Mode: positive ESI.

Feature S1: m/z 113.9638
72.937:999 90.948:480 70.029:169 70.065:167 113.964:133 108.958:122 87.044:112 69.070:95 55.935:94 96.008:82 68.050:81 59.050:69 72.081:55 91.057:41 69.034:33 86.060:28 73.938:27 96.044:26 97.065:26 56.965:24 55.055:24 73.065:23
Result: Likely iron adduct ion: FeC2H4NO+. (p = 0.97). Retention 86 s.

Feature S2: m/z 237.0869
162.055:999[C9H8NO2+ from *C(=O)c1ccc(NC(C)=O)cc1] 120.044:300[C7H6NO+] 163.058:123 121.028:117[C7H5O2+] 120.081:79[C8H10N+] 86.096:41 84.081:26 121.047:25
Result: Likely 2-[(4-acetamidobenzoyl)amino]acetic acid, CC(=O)Nc1ccc(C(=O)NCC(=O)O)cc1 (C11H12N2O4, [M+H]+). Likely class: Benzene and substituted derivatives. (p = 0.73). Retention 87 s.
Possible structures for C11H12N2O4 [M+H]+ (probability): 73% 2-[(4-acetamidobenzoyl)amino]acetic acid, CC(=O)Nc1ccc(C(=O)NCC(=O)O)cc1 | 27% not listed

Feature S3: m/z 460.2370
86.096:999[C5H12N+] 70.066:488[C4H8N+] 156.079:449 72.081:435[C4H10N+] 102.056:287[C4H8NO2+] 84.044:228[C4H6NO+] 243.138:222[C16H19O2+] 201.090:206[C13H13O2+] 173.094:187[C10H11N3+•] 110.073:154 132.103:154 197.131:141[C15H17+] 101.072:126[C4H9N2O+] 129.103:121[C6H13N2O+] 187.110:114[C11H13N3+•] 215.141:74 74.061:66[C3H8NO+] 203.105:63 245.078:62[C9H13N2O6+] 116.071:58[C5H10NO2+] 229.121:55 183.115:54 143.119:53[C7H15N2O+] 71.069:53 129.067:52 118.087:51[C5H12NO2+] 231.099:48 157.082:46
Result: C19H34N5O8+; most likely C19H33N5O8 as [M+H]+. No structure assigned. (p = 0.83). Retention 85 s.

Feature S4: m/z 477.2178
243.133:999[C11H19N2O4+] 217.082:895[C8H13N2O5+] 189.087:872[C7H13N2O4+] 86.096:847[C5H12N+] 197.128:617[C10H17N2O2+] 132.102:482[C6H14NO2+] 70.066:457[C4H8N+] 126.055:376[C6H8NO2+] 171.076:340[C7H11N2O3+] 84.044:315[C4H6NO+] 102.056:294[C4H8NO2+] 72.081:288[C4H10N+] 154.052:284[C10H6N2+•] 60.045:251[C2H6NO+] 394.236:245 230.139:228[C11H20NO4+] 346.130:205[C18H20NO6+] 217.121:202[C14H17O2+] 277.195:199 164.109:198 212.131:170[C14H16N2+•] 261.148:166[C16H21O3+] 74.061:154[C3H8NO+] 159.094:144 173.130:138 244.139:131 84.081:109[C5H10N+] 120.081:103[C8H10N+]
Result: Best ion formula, uncertain: C19H33N4O10+. (p = 0.65). Retention 87 s.

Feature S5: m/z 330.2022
70.065:999[C4H8N+] 229.155:632[C11H21N2O3+] 86.096:452[C5H12N+] 116.071:277[C5H10NO2+] 84.081:268[C5H10N+] 171.113:252[C8H15N2O2+] 72.081:238[C4H10N+] 199.108:224[C9H15N2O3+] 130.087:215[C6H12NO2+] 330.201:202[precursor] 187.147:197[C14H19+] 74.060:140[C3H8NO+] 129.102:136[C6H13N2O+] 84.044:94[C4H6NO+] 136.076:85[C8H10NO+] 230.162:85 110.071:70[C5H8N3+] 153.102:67[C8H13N2O+] 102.055:64[C4H8NO2+] 60.045:60[C2H6NO+] 215.142:59 186.127:56[C13H16N+] 132.104:55 159.104:53 155.084:49 173.095:47 120.082:46 71.069:46
Result: C15H28N3O5+; most likely C15H27N3O5 as [M+H]+. No structure assigned. Likely class: Carboxylic acids and derivatives. (p = 0.97). Retention 89 s.
Possible structures for C15H27N3O5 [M+H]+ (probability): 18% Thr-Ile-Pro, CCC(C)C(NC(=O)C(N)C(C)O)C(=O)N1CCCC1C(=O)O | 4% Thr-Pro-Ile, CCC(C)C(NC(=O)C1CCCN1C(=O)C(N)C(C)O)C(=O)O | 78% not listed

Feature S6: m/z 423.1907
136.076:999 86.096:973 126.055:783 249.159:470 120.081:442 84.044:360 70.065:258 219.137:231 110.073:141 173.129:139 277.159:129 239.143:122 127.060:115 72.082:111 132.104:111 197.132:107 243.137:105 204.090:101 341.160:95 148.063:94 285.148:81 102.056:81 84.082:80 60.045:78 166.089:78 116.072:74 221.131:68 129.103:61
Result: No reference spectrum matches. Candidate ion formulas, none certain: C24H27N2O5+, score 0.60. The first would be C24H26N2O5 as [M+H]+. Assuming C24H27N2O5+: peaks explained: 285.148 C18H21O3+, 277.159 C20H21O+, 249.159 C14H21N2O2+, 243.137 C16H19O2+, 239.143 C17H19O+, 221.131 C17H17+, 219.137 C14H19O2+, 197.132 C15H17+, 173.129 C8H17N2O2+, 136.076 C8H10NO+, 129.103 C6H13N2O+, 126.055 C6H8NO2+, 120.081 C8H10N+, 116.072 C5H10NO2+, 102.056 C4H8NO2+, 86.096 C5H12N+, 84.082 C5H10N+, 84.044 C4H6NO+, 72.082 C4H10N+, 70.065 C4H8N+, 60.045 C2H6NO+. Retention 90 s.

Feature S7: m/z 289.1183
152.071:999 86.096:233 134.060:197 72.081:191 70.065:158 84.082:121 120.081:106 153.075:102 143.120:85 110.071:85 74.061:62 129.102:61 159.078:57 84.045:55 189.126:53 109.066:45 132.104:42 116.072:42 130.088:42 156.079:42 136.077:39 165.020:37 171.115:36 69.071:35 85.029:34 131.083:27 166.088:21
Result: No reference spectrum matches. Candidate ion formulas, none certain: C15H17N2O4+, score 0.72. The first would be C15H16N2O4 as [M+H]+. Assuming C15H17N2O4+: fragment formulas: 189.126 C13H17O+, 152.071 C8H10NO2+, 134.060 C8H8NO+, 120.081 C8H10N+, 86.096 C5H12N+, 84.082 C5H10N+, 84.045 C4H6NO+, 74.061 C3H8NO+, 72.081 C4H10N+, 70.065 C4H8N+. Retention 88 s.

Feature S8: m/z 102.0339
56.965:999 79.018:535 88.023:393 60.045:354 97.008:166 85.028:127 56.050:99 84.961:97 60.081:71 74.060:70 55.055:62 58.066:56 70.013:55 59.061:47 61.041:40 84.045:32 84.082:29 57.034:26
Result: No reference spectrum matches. No formula scored well. Retention 88 s.

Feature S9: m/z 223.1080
120.081:999[C8H10N+] 136.076:448[C8H10NO+ loss of C3H5NO2] 166.086:436[C9H12NO2+ loss of C2H3NO] 107.049:420[C7H7O+] 155.975:366 86.096:319[C5H12N+] 165.055:295[C9H9O3+ loss of C2H6N2] 200.972:294 84.081:227[C5H10N+] 177.956:213 76.039:204[C2H6NO2+] 161.107:194[C10H13N2+ loss of CH2O3] 126.055:178[C6H8NO2+ loss of C5H7NO] 93.070:175[C7H9+] 178.087:172[C10H12NO2+ loss of CH3NO] 119.049:158[C8H7O+] 138.055:155[C7H8NO2+ loss of C4H7NO] 70.065:144[C4H8N+] 129.102:125 156.985:117 177.105:116 72.082:115[C4H10N+] 58.066:105[C3H8N+] 121.086:100 84.045:98[C4H6NO+] 182.084:93 147.046:84 134.098:83
Result: Likely Glycyl-phenylalanine, NCC(=O)NC(Cc1ccccc1)C(=O)O or a close isomer (C11H14N2O3, [M+H]+). (p = 0.72). Retention 84 s.
Possible structures for C11H14N2O3 [M+H]+ (probability): 72% Glycyl-phenylalanine, NCC(=O)NC(Cc1ccccc1)C(=O)O | 28% not listed

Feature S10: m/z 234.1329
104.071:999[C4H10NO2+] 86.096:375[C5H12N+] 74.060:169[C3H8NO+] 216.123:103[C10H18NO4+ loss of H2O] 70.065:101[C4H8N+] 234.133:96[precursor] 110.071:81 202.107:79[C9H16NO4+ loss of CH4O] 208.061:78 69.070:75[C5H9+] 156.077:75 184.100:72 84.081:68[C5H10N+] 72.081:67[C4H10N+] 130.052:64 90.056:59[C3H8NO2+] 88.040:58[C3H6NO2+] 105.074:57 124.076:56[C7H10NO+] 132.104:54 72.045:54[C3H6NO+] 198.116:46 85.065:44[C5H9O+] 153.093:44 116.036:40 95.050:40 187.147:36 57.071:35
Result: [M+H]+ of C10H19NO5; best candidate, uncertain: Methyl pantothenate, COC(=O)CCNC(=O)C(O)C(C)(C)CO. Likely class: Carboxylic acids and derivatives. (p = 0.55). Retention 90 s.
Possible structures for C10H19NO5 [M+H]+ (probability): 55% Methyl pantothenate, COC(=O)CCNC(=O)C(O)C(C)(C)CO | 3% CC(CC(=O)O)NC(=O)C(O)C(C)(C)CO | 42% not listed

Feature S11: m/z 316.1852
86.096:999[C5H12N+] 116.071:605[C5H10NO2+] 173.129:339[C8H17N2O2+] 70.065:302[C4H8N+] 199.181:260[C11H23N2O+] 72.081:109[C4H10N+] 227.175:89[C12H23N2O2+ loss of C2H3NO3] 201.123:84[C9H17N2O3+] 216.123:79[C10H18NO4+] 203.142:69 157.097:63[C7H13N2O2+] 84.081:57[C5H10N+] 129.102:55[C6H13N2O+] 87.101:48 185.092:43[C8H13N2O3+] 229.155:42[C11H21N2O3+ loss of C3H5NO2] 60.045:41[C2H6NO+] 117.076:41 87.055:38 200.187:38 174.132:35 84.045:34 316.183:33[precursor] 130.087:31 132.102:31 74.060:31 120.082:29 85.028:29
Result: Tentatively Ser-Leu-Pro, CC(C)CC(NC(=O)C(N)CO)C(=O)N1CCCC1C(=O)O or a related isomer (C14H25N3O5, [M+H]+). Likely class: Carboxylic acids and derivatives. (p = 0.52). Retention 91 s.
Possible structures for C14H25N3O5 [M+H]+ (probability): 17% Ser-Ile-Pro, CCC(C)C(NC(=O)C(N)CO)C(=O)N1CCCC1C(=O)O | 5% Ser-Leu-Pro, CC(C)CC(NC(=O)C(N)CO)C(=O)N1CCCC1C(=O)O | 5% Ile-Ser-Pro, CCC(C)C(N)C(=O)NC(CO)C(=O)N1CCCC1C(=O)O | 73% not listed

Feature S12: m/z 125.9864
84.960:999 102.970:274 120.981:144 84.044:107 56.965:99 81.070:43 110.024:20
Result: Likely calcium adduct ion: CaC3H4NO2+. (p = 0.65). Retention 84 s.

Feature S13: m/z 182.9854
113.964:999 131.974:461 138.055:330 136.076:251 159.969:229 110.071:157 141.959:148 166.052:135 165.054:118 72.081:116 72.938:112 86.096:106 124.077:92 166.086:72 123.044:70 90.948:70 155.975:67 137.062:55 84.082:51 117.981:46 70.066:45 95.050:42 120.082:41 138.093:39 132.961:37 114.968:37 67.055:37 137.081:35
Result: Likely iron adduct ion: FeC5H7N2O2+. (p = 0.95). Retention 83 s.

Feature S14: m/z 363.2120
309.180:999[C16H25N2O4+ loss of 3 H2O] 150.091:476[C9H12NO+] 86.096:305[C5H12N+] 72.081:298[C4H10N+] 186.115:251[C12H14N2+•] 310.183:214 70.065:168[C4H8N+] 152.107:129[C9H14NO+] 120.081:119[C8H10N+] 84.081:109[C5H10N+] 210.112:96 168.102:81[C9H14NO2+] 84.045:77[C4H6NO+] 281.190:76 345.209:74 241.158:74 245.153:72 263.179:65 128.108:65 74.061:64[C3H8NO+] 159.094:63 327.196:62 132.104:61 104.054:59 164.109:59 116.072:56 110.072:55 102.056:54
Result: C16H31N2O7+; most likely C16H30N2O7 as [M+H]+. No structure assigned. Likely class: Carboxylic acids and derivatives. (p = 0.90). Retention 89 s.

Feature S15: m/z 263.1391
70.065:999[C4H8N+] 120.081:557[C8H10N+] 263.139:164[precursor] 86.096:86[C5H12N+] 104.053:83 109.101:62[C8H13+] 123.117:57[C9H15+] 71.069:50 72.081:39 56.050:36 84.081:22 122.071:22
Result: Tentatively Prolylyphenylalanine, O=C(O)C(Cc1ccccc1)NC(=O)C1CCCN1 or a related isomer (C14H18N2O3, [M+H]+). Likely class: Carboxylic acids and derivatives. (p = 0.70). Retention 87 s.
Possible structures for C14H18N2O3 [M+H]+ (probability): 70% Prolylyphenylalanine, O=C(O)C(Cc1ccccc1)NC(=O)C1CCCN1 | 30% not listed

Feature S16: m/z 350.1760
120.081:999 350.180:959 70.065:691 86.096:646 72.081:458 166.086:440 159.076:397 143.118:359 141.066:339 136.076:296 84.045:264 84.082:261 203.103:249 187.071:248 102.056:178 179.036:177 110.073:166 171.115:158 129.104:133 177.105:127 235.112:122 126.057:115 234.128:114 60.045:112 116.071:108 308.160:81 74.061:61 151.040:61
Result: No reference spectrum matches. No formula scored well. Small ions: 120.081 C8H10N+, 116.071 C5H10NO2+, 102.056 C4H8NO2+, 86.096 C5H12N+, 84.082 C5H10N+, 84.045 C4H6NO+, 74.061 C3H8NO+, 72.081 C4H10N+, 70.065 C4H8N+, 60.045 C2H6NO+. Retention 85 s.

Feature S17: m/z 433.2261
72.081:999[C4H10N+] 86.096:752[C5H12N+] 70.065:240[C4H8N+] 229.118:163[C10H17N2O4+] 201.127:162[C14H17O+] 187.110:147 102.055:135[C4H8NO2+] 205.121:110[C13H17O2+] 84.045:97[C4H6NO+] 74.061:92[C3H8NO+] 215.142:88[C15H19O+] 187.148:87[C14H19+] 217.085:85[C13H13O3+] 183.115:82 84.082:82[C5H10N+] 173.130:81 173.058:47 110.072:46[C5H8N3+] 189.090:45 136.077:43 129.103:40 171.078:39 120.082:39 132.104:38 233.152:38 116.071:36 173.094:36 101.072:36
Result: C18H33N4O8+; most likely C18H32N4O8 as [M+H]+. No structure assigned. Likely class: Polypeptides. (p = 0.89). Retention 84 s.

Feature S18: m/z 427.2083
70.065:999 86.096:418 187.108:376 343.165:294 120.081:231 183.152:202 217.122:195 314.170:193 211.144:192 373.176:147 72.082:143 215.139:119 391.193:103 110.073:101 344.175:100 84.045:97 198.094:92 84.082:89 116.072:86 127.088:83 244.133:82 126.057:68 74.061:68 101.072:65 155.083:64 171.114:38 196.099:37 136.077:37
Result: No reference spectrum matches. No formula scored well. Losses from the precursor: 3 H2O to 373.176. Small ions: 120.081 C8H10N+, 101.072 C4H9N2O+, 86.096 C5H12N+, 84.082 C5H10N+, 84.045 C4H6NO+, 74.061 C3H8NO+, 72.082 C4H10N+, 70.065 C4H8N+. Retention 91 s.

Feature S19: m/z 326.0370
326.037:999[precursor] 308.026:672[C11H10N5O2S2+ loss of H2O] 86.096:512 261.031:439[C10H7N5O2S+•] 233.036:430[C9H7N5OS+•] 70.065:386[C4H8N+] 213.123:222 260.028:190[C7H10N5O2S2+ loss of C4H2O] 246.044:175[C10H8N5OS+ loss of CH4O2S] 232.028:146[C9H6N5OS+ loss of C2H6O2S] 309.030:134 295.018:128[C10H9N5O2S2+•] 60.045:127[C2H6NO+] 102.055:100[C4H8NO2+] 84.082:95 211.147:95 280.000:93 84.044:89[C4H6NO+] 262.040:87[C10H8N5O2S+ loss of CH4OS] 280.035:87 183.149:86 229.154:82 110.073:81 120.081:77[C8H10N+] 116.071:74 234.041:74 132.102:73 279.029:69
Result: Likely Urothion, CSc1c(C(O)CO)sc2nc3nc(N)[nH]c(=O)c3nc12 (C11H11N5O3S2, [M+H]+). Likely class: Pteridines and derivatives. (p = 0.76). Retention 86 s.
Possible structures for C11H11N5O3S2 [M+H]+ (probability): 76% Urothion, CSc1c(C(O)CO)sc2nc3nc(N)[nH]c(=O)c3nc12 | 24% not listed

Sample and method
Source: Mus musculus
Instrument: Q-Exactive
Study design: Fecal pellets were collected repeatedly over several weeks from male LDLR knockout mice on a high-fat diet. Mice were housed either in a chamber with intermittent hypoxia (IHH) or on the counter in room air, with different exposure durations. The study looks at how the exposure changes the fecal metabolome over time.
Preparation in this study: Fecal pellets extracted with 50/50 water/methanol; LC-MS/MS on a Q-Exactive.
Sample metadata: time: collection 7; setting: On counter; treatment: room air control; dose: 8 weeks; cage: 3; latitude and longitude as deposited: 32.84 N, 117.26 W; medium: high-fat diet; material: feces; genotype: LDLR knockout; extract: 50/50 water/methanol
Title: Mouse Fecal Metabolites
Tags: Mouse, Fecal, Feces
MassIVE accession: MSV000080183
